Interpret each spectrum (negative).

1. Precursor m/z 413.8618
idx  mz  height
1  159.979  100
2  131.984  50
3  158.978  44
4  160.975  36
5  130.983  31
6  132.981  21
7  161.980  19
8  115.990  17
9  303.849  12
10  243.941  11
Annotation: Reads as inorganic or metal-containing ion.

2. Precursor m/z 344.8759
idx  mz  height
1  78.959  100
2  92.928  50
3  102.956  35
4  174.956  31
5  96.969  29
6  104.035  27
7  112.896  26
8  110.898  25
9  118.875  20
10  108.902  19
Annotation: Reads as inorganic or metal-containing ion.

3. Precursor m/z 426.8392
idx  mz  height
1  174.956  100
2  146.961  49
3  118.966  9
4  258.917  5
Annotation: Reads as inorganic or metal-containing ion.

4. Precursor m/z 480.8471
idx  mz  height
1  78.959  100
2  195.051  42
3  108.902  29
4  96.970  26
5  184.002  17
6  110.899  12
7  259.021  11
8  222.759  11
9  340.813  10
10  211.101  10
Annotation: Reads as inorganic or metal-containing ion.

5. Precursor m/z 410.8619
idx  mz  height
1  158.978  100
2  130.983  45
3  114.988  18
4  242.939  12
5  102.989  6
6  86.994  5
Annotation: Reads as inorganic or metal-containing ion.

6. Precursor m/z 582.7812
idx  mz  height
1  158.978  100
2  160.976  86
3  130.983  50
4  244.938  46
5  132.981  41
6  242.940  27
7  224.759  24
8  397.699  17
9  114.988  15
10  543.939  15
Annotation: Reads as inorganic or metal-containing ion.

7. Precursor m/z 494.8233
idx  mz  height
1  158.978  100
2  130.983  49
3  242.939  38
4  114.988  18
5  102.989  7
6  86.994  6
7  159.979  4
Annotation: Reads as inorganic or metal-containing ion.

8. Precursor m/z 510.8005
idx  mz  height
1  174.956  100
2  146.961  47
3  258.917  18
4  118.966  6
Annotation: Reads as inorganic or metal-containing ion.
